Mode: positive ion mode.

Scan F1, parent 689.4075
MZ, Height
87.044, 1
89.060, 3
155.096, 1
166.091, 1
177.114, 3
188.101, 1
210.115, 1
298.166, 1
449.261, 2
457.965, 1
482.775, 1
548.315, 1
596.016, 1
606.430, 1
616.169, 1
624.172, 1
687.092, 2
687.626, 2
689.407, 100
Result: No confident formula. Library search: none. Retention time: 778 s.

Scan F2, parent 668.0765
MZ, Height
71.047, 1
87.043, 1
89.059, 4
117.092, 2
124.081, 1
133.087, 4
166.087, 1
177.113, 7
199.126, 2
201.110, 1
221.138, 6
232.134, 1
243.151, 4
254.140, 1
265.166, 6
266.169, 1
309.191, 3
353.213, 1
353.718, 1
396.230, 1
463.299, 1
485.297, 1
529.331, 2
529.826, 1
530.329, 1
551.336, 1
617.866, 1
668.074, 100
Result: No confident formula. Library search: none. Retention time: 773 s.

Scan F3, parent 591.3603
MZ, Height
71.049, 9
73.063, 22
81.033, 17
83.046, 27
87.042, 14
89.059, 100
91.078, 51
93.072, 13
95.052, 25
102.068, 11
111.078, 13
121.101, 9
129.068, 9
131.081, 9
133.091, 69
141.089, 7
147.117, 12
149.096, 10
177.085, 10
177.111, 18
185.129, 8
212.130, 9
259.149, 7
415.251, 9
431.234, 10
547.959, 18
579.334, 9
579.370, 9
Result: Likely HO-PEG13-OH, OCCOCCOCCOCCOCCOCCOCCOCCOCCOCCOCCOCCOCCO (C26H54O14, [M+H]+). Some main peaks are unassigned, so the spectrum may be mixed. Retention time: 771 s.

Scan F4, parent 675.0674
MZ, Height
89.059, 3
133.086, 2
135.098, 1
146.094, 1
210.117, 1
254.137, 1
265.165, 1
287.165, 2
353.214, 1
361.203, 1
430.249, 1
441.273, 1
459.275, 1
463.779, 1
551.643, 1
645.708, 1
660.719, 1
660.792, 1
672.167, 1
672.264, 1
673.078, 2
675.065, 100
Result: No confident formula. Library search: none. Retention time: 773 s.

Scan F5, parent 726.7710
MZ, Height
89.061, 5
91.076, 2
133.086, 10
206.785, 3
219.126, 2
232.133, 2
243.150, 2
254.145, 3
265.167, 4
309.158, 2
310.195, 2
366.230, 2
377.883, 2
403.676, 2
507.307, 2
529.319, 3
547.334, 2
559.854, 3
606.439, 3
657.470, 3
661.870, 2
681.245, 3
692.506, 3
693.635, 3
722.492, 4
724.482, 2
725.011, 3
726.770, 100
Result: No confident formula. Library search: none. Retention time: 784 s.

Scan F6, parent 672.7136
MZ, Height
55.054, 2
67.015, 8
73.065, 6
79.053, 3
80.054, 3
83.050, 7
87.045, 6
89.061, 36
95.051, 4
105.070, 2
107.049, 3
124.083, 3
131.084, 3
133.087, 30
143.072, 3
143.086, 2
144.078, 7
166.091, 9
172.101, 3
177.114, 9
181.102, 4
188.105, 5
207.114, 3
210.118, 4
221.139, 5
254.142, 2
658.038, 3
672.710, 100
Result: No confident formula. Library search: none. Retention time: 770 s.

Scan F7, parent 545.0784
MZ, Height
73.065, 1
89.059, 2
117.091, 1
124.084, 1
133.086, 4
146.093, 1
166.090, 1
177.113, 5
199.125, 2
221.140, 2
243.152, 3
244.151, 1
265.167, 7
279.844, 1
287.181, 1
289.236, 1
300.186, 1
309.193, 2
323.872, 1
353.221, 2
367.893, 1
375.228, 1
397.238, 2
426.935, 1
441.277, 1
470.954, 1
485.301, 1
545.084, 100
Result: No confident formula. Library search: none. Retention time: 782 s.

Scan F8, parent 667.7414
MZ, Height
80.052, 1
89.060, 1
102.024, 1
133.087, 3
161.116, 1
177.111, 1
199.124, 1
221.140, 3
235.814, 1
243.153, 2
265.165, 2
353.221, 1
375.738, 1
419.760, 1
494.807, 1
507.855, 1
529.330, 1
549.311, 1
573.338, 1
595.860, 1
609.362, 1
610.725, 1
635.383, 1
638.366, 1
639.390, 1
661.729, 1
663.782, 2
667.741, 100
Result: No confident formula. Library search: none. Retention time: 773 s.

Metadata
Sample origin: Mus musculus
Mass spectrometer: 6545 Q-TOF LC/MS
Latitude and longitude as deposited: 40.00 N, 83.02 W
Treatment: ARDS, engineered EVs (IL4)
Health: ARDS
Material: bronchoalveolar lavage fluid
Extract: chloroform-methanol-water (1:3:1)
Title: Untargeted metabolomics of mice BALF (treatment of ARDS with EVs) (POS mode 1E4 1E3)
